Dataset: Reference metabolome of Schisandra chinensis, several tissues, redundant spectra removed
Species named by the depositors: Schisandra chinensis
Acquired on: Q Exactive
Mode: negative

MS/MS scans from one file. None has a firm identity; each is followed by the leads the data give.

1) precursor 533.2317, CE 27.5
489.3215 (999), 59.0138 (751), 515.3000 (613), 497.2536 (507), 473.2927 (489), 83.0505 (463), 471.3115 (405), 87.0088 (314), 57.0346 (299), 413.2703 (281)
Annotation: Best ion formula, uncertain: C29H38ClO7-.

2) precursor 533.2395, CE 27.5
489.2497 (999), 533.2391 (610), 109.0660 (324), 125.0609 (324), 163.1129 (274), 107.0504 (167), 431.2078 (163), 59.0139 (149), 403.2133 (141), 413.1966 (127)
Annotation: Likely formula C28H38O10 ([M-H]-, ion C28H37O10-).
Peak assignments: m/z 59.0139 C2H3O2-; m/z 107.0504 C7H7O-; m/z 109.0660 C7H9O-; m/z 125.0609 C7H9O2-; m/z 163.1129 C11H15O-; m/z 403.2133 C23H31O6-; m/z 413.1966 C24H29O6-; m/z 431.2078 C24H31O7-; m/z 489.2497 C27H37O8- (CO2 lost); m/z 533.2391 C28H37O10- precursor

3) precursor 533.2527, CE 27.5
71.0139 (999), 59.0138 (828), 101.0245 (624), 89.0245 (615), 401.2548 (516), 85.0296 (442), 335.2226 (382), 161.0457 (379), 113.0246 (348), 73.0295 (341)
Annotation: Best ion formula, uncertain: C26H42ClO9-.
Peak assignments: m/z 59.0138 C2H3O2-; m/z 71.0139 C3H3O2-; m/z 73.0295 C3H5O2-; m/z 85.0296 C4H5O2-; m/z 89.0245 C3H5O3-; m/z 101.0245 C4H5O3-; m/z 113.0246 C5H5O3-; m/z 161.0457 C6H9O5-; m/z 335.2226 C20H31O4-; m/z 401.2548 C21H37O7-

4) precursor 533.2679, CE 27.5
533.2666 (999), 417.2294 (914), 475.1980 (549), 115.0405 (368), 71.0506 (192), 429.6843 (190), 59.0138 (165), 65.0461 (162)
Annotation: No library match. No formula scored well. Low-mass fragments fit 115.0405 C5H7O3-, 71.0506 C4H7O-, 59.0138 C2H3O2-.

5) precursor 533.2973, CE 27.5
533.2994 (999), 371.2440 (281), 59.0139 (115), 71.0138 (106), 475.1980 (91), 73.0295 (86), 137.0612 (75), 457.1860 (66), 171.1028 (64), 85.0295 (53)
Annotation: Best ion formula, uncertain: C26H45O11-.
Peak assignments: m/z 59.0139 C2H3O2-; m/z 71.0138 C3H3O2-; m/z 73.0295 C3H5O2-; m/z 85.0295 C4H5O2-; m/z 137.0612 C8H9O2-; m/z 171.1028 C9H15O3-; m/z 371.2440 C20H35O6-; m/z 533.2994 C26H45O11- precursor

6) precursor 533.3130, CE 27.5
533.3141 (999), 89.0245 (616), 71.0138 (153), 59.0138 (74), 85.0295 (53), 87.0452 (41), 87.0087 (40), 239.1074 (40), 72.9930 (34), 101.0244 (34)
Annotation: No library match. Tentative formulas, best first: C31H41N4O4- (score 0.31, explains 90%). Low-mass fragments fit 101.0244 C4H5O3-, 89.0245 C3H5O3-, 87.0452 C4H7O2-, 87.0087 C3H3O3-, 85.0295 C4H5O2-, 72.9930 C2HO3-, 71.0138 C3H3O2-, 59.0138 C2H3O2-. Possible markers: 89.0245 (lactate).

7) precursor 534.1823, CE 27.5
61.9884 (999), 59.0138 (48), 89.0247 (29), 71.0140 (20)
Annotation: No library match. No formula scored well.

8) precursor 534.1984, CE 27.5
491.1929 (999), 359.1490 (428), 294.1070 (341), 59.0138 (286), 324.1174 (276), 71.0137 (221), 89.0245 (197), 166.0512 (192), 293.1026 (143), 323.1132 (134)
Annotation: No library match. No formula scored well. Precursor loses HNCO to 491.1929. Low-mass fragments fit 89.0245 C3H5O3-, 71.0137 C3H3O2-, 59.0138 C2H3O2-. Possible markers: 89.0245 (lactate).

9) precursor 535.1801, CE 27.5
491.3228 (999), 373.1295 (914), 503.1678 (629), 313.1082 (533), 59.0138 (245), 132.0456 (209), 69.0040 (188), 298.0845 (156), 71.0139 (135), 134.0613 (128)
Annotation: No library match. No formula scored well. Low-mass fragments fit 71.0139 C3H3O2-, 59.0138 C2H3O2-.

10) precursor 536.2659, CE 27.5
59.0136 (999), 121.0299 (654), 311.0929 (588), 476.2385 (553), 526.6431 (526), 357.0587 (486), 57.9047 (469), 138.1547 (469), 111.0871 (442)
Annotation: Best ion formula, uncertain: C31H38NO7-. Some main peaks are unassigned, so the spectrum may be mixed.

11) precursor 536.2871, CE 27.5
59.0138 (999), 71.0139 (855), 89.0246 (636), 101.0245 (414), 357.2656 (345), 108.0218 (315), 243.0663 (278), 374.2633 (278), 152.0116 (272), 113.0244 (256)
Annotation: Best ion formula, uncertain: C28H42NO9-.
Peak assignments: m/z 59.0138 C2H3O2-; m/z 71.0139 C3H3O2-; m/z 89.0246 C3H5O3-; m/z 101.0245 C4H5O3-; m/z 108.0218 C6H4O2-•; m/z 113.0244 C5H5O3-; m/z 152.0116 C7H4O4-•; m/z 243.0663 C14H11O4-; m/z 357.2656 C20H37O5-; m/z 374.2633 C27H34O-•

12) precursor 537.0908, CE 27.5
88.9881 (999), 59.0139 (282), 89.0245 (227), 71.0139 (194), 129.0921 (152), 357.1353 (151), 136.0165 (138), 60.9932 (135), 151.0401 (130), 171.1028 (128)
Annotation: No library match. No formula scored well. Low-mass fragments fit 171.1028 C9H15O3-, 129.0921 C7H13O2-, 89.0245 C3H5O3-, 71.0139 C3H3O2-, 59.0139 C2H3O2-. Possible markers: 89.0245 (lactate).

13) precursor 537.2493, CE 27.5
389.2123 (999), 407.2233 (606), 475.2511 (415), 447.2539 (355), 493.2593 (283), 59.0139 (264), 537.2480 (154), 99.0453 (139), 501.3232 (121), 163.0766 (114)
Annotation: Best ion formula, uncertain: C31H37O8-.
Peak assignments: m/z 59.0139 C2H3O2-; m/z 99.0453 C5H7O2-; m/z 163.0766 C10H11O2-; m/z 389.2123 C26H29O3-; m/z 407.2233 C26H31O4-; m/z 447.2539 C29H35O4- (C2H2O4 lost); m/z 475.2511 C30H35O5- (CH2O3 lost); m/z 493.2593 C30H37O6- (CO2 lost); m/z 537.2480 C31H37O8- precursor

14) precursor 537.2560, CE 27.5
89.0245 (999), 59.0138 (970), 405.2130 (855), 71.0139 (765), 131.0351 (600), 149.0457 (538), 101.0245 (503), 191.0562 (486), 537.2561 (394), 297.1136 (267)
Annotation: Likely formula C24H42O13 ([M-H]-, ion C24H41O13-).
Peak assignments: m/z 59.0138 C2H3O2-; m/z 71.0139 C3H3O2-; m/z 89.0245 C3H5O3-; m/z 101.0245 C4H5O3-; m/z 131.0351 C5H7O4-; m/z 149.0457 C5H9O5-; m/z 191.0562 C7H11O6-; m/z 405.2130 C19H33O9-; m/z 537.2561 C24H41O13- precursor

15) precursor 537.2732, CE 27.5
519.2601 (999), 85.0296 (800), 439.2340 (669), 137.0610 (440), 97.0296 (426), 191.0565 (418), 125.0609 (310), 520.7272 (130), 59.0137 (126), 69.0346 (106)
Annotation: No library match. No formula scored well. Low-mass fragments fit 137.0610 C8H9O2-, 125.0609 C7H9O2-, 97.0296 C5H5O2-, 85.0296 C4H5O2-, 69.0346 C4H5O-, 59.0137 C2H3O2-.

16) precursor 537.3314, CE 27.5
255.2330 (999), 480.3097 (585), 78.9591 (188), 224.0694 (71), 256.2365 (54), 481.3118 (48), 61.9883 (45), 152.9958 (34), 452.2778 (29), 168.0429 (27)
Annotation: Likely formula C25H51N2O8P ([M-H]-, ion C25H50N2O8P-). Likely class: Glycerophospholipids.
Ranked candidates for C25H51N2O8P [M-H]-: CCCCCCCCCCCCCCCC(=O)OCC(COP(=O)(O)OCCN(C)C)OC(=O)NC (in silico) 0.15; other 0.85
Peak assignments: m/z 78.9591 O3P-; m/z 224.0694 C7H15NO5P-; m/z 255.2330 C16H31O2-; m/z 480.3097 C23H47NO7P- (C2H3NO lost)

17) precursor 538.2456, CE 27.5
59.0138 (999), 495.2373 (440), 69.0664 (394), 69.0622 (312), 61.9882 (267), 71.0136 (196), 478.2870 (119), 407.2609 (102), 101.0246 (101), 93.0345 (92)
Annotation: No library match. No formula scored well. Low-mass fragments fit 101.0246 C4H5O3-, 93.0345 C6H5O-, 71.0136 C3H3O2-, 59.0138 C2H3O2-.

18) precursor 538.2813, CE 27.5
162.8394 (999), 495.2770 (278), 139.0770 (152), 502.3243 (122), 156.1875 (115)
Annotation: Best ion formula, uncertain: C31H40NO7-. Some main peaks are unassigned, so the spectrum may be mixed.

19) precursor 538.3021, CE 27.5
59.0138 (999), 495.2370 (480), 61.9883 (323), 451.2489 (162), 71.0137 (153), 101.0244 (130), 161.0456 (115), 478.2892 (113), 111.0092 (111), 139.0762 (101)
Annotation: Best ion formula, uncertain: C28H44NO9-.
Peak assignments: m/z 59.0138 C2H3O2-; m/z 71.0137 C3H3O2-; m/z 101.0244 C4H5O3-; m/z 111.0092 C5H3O3-; m/z 139.0762 C8H11O2-; m/z 161.0456 C6H9O5-

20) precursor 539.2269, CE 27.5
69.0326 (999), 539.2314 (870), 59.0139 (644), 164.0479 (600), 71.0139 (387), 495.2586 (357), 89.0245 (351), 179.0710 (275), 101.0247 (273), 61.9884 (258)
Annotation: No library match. No formula scored well. Low-mass fragments fit 101.0247 C4H5O3-, 89.0245 C3H5O3-, 71.0139 C3H3O2-, 59.0139 C2H3O2-. Possible markers: 89.0245 (lactate).

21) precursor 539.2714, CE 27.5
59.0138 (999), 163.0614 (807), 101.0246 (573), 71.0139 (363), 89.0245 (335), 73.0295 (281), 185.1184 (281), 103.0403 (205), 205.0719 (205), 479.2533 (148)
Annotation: Likely formula C22H40O11 ([M+CH3COO]-, ion C24H43O13-). Likely class: Fatty Acyls.
Peak assignments: m/z 59.0138 C2H3O2-; m/z 71.0139 C3H3O2-; m/z 73.0295 C3H5O2-; m/z 89.0245 C3H5O3-; m/z 101.0246 C4H5O3-; m/z 103.0403 C4H7O3-; m/z 163.0614 C6H11O5-; m/z 185.1184 C10H17O3-; m/z 205.0719 C8H13O6-

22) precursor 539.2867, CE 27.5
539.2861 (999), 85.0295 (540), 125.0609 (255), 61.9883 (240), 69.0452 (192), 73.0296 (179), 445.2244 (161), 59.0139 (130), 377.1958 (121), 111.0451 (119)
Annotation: Best ion formula, uncertain: C28H43O10-.
Peak assignments: m/z 59.0139 C2H3O2-; m/z 73.0296 C3H5O2-; m/z 85.0295 C4H5O2-; m/z 111.0451 C6H7O2-; m/z 125.0609 C7H9O2-; m/z 445.2244 C25H33O7- (C3H10O3 lost); m/z 539.2861 C28H43O10- precursor

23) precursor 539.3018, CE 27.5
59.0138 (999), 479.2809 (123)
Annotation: Best ion formula, uncertain: C32H43O7-.
Peak assignments: m/z 59.0138 C2H3O2-; m/z 479.2809 C30H39O5- (C2H4O2 lost)

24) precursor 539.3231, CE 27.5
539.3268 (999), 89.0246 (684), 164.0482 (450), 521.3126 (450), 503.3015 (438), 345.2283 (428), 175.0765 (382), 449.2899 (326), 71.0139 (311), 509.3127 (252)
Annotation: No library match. No formula scored well. Precursor loses H2O to 521.3126, CH2O to 509.3127, 2 H2O to 503.3015. Low-mass fragments fit 89.0246 C3H5O3-, 71.0139 C3H3O2-. Possible markers: 89.0246 (lactate).

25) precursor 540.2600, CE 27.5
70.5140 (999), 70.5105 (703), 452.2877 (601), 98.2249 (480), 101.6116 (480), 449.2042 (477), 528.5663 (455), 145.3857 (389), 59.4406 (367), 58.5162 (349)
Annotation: Best ion formula, uncertain: C30H38NO8-. Some main peaks are unassigned, so the spectrum may be mixed.

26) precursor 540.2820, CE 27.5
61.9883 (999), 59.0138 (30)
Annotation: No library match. Tentative formulas, best first: C27H42NO10- (score 0.78, explains 79%).

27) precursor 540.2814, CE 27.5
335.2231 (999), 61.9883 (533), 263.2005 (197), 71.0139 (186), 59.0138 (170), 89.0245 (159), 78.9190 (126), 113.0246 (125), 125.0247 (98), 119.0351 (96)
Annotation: Best ion formula, uncertain: C27H42NO10-.
Peak assignments: m/z 59.0138 C2H3O2-; m/z 71.0139 C3H3O2-; m/z 89.0245 C3H5O3-; m/z 113.0246 C5H5O3-; m/z 119.0351 C4H7O4-; m/z 125.0247 C6H5O3-; m/z 335.2231 C20H31O4-

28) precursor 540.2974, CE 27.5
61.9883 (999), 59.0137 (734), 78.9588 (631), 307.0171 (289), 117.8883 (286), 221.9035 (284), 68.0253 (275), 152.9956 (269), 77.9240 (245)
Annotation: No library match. No formula scored well. Low-mass fragments fit 68.0253 C2H2N3-, 59.0137 C2H3O2-.

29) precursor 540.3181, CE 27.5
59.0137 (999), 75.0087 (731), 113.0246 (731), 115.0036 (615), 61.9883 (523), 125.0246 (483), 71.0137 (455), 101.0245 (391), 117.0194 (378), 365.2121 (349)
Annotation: Best ion formula, uncertain: C28H46NO9-.
Peak assignments: m/z 59.0137 C2H3O2-; m/z 71.0137 C3H3O2-; m/z 75.0087 C2H3O3-; m/z 101.0245 C4H5O3-; m/z 113.0246 C5H5O3-; m/z 115.0036 C4H3O4-; m/z 117.0194 C4H5O4-; m/z 125.0246 C6H5O3-

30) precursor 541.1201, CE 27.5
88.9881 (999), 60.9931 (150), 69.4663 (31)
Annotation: Best ion formula, uncertain: C23H25O15-.
Peak assignments: m/z 60.9931 CHO3-; m/z 88.9881 C2HO4-

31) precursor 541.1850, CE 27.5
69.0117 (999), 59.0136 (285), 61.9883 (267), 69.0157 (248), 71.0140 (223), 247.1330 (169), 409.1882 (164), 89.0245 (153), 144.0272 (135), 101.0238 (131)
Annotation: Best ion formula, uncertain: C26H34ClO10-.

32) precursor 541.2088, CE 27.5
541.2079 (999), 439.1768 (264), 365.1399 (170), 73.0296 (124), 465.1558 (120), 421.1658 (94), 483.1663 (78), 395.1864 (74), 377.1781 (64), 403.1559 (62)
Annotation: Likely formula C29H34O10 ([M-H]-, ion C29H33O10-).
Peak assignments: m/z 73.0296 C3H5O2-; m/z 365.1399 C22H21O5-; m/z 395.1864 C24H27O5-; m/z 403.1559 C25H23O5-; m/z 421.1658 C25H25O6-; m/z 439.1768 C25H27O7-; m/z 465.1558 C26H25O8- (C3H8O2 lost); m/z 483.1663 C26H27O9- (C3H6O lost); m/z 541.2079 C29H33O10- precursor

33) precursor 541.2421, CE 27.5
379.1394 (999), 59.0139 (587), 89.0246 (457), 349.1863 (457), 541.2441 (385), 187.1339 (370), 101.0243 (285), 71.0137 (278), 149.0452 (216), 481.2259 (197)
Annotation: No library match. No formula scored well. Low-mass fragments fit 101.0243 C4H5O3-, 89.0246 C3H5O3-, 71.0137 C3H3O2-, 59.0139 C2H3O2-. Possible markers: 89.0246 (lactate).

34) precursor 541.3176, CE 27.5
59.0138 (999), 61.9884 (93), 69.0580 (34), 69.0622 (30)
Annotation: Best ion formula, uncertain: C32H45O7-.
Peak assignments: m/z 59.0138 C2H3O2-
